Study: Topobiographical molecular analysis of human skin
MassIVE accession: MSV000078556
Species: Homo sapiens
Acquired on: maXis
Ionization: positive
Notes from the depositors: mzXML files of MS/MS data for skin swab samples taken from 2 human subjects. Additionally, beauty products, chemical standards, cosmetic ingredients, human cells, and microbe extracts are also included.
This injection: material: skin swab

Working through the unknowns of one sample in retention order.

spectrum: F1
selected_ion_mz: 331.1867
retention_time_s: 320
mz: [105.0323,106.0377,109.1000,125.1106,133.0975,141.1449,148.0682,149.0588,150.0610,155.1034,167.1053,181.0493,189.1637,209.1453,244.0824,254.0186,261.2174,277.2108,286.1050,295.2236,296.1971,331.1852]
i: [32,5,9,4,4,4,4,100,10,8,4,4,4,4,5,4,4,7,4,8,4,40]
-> Ion formula probably C20H27O4+. A better scan would help confirm this. Estimated probability 0.70.
Assigned peaks: 105.0323: C7H5O+ | 109.1000: C8H13+ | 149.0588: C9H9O2+ | 181.0493: C9H9O4+ | 189.1637: C14H21+ | 331.1852: C20H27O4+ precursor

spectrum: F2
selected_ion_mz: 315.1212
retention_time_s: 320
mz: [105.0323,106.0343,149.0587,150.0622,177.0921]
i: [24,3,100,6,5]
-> Ion formula probably C18H19O5+. A better scan would help confirm this. Estimated probability 0.52.
Assigned peaks: 105.0323: C7H5O+ | 149.0587: C9H9O2+
Chance of each structure for C18H18O5 [M+H]+: Diethylene glycol dibenzoate, O=C(OCCOCCOC(=O)c1ccccc1)c1ccccc1: 23% | none of these: 77%

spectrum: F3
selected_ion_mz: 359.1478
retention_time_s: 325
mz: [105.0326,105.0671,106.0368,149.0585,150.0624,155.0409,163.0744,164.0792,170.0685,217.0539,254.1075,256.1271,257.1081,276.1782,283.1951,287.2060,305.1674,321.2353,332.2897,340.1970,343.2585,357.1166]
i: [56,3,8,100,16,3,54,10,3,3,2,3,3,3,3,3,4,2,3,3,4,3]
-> Ion formula probably C20H23O6+. A better scan would help confirm this. Estimated probability 0.86.
Assigned peaks: 105.0326: C7H5O+ | 149.0585: C9H9O2+ | 163.0744: C10H11O2+
Chance of each structure for C20H22O6 [M+H]+: Triethylene glycol dibenzoate, O=C(OCCOCCOCCOC(=O)c1ccccc1)c1ccccc1: 17% | none of these: 83%

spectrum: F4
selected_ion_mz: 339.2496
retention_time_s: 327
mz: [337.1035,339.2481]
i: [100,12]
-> Ion formula probably C18H36NaO4+. A better scan would help confirm this. Much of the strong signal is not assigned to this ion.

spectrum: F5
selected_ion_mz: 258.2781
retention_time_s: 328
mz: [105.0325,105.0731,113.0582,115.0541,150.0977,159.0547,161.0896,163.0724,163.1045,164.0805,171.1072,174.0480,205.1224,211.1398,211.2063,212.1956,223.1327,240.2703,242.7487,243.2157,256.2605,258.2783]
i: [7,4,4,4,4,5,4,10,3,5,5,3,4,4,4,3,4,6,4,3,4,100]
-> Ion formula probably C16H36NO+. A better scan would help confirm this.

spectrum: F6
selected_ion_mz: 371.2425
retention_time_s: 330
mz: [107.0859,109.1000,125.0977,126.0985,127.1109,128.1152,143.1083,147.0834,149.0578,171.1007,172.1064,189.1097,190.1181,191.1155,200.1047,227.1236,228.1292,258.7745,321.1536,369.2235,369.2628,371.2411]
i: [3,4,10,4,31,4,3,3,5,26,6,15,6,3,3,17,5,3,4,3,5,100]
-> Ion formula probably C20H35O6+. A better scan would help confirm this. Estimated probability 0.72.
Assigned peaks: 107.0859: C8H11+ | 109.1000: C8H13+ | 127.1109: C8H15O+ | 149.0578: C9H9O2+ | 171.1007: C9H15O3+ | 189.1097: C9H17O4+ | 371.2411: C20H35O6+ precursor

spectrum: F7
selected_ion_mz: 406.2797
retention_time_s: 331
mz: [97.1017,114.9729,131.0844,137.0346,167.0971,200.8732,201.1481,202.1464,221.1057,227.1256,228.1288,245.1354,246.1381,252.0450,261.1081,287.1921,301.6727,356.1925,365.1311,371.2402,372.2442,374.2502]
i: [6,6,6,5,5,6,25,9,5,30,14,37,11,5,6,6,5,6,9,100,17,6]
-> Ion formula probably C20H40NO7+.
Assigned peaks: 97.1017: C7H13+ | 131.0844: C10H11+ | 201.1481: C11H21O3+ | 245.1354: C12H21O5+ | 371.2402: C20H35O6+ loss of H2O + NH3 | 374.2502: C19H36NO6+ loss of CH4O

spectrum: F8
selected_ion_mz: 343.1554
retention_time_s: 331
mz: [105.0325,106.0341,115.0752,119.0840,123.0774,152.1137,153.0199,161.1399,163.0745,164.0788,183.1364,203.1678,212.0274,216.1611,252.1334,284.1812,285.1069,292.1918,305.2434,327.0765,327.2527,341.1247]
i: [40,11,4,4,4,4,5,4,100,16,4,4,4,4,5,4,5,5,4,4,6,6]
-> [M+H]+ of C20H22O5; probably Di(propylene glycol) dibenzoate, CC(COCC(C)OC(=O)c1ccccc1)OC(=O)c1ccccc1 or a near isomer. Estimated probability 0.75.
Assigned peaks: 105.0325: C7H5O+ | 115.0752: C6H11O2+ | 119.0840: C9H11+ | 163.0745: C10H11O2+
Chance of each structure for C20H22O5 [M+H]+: Di(propylene glycol) dibenzoate, CC(COCC(C)OC(=O)c1ccccc1)OC(=O)c1ccccc1: 43% | 2-(2-benzoyloxypropoxy)propyl benzoate, CC(COC(=O)c1ccccc1)OCC(C)OC(=O)c1ccccc1: 8% | 3-(3-benzoyloxypropoxy)propyl benzoate, O=C(OCCCOCCCOC(=O)c1ccccc1)c1ccccc1: 7% | none of these: 42%
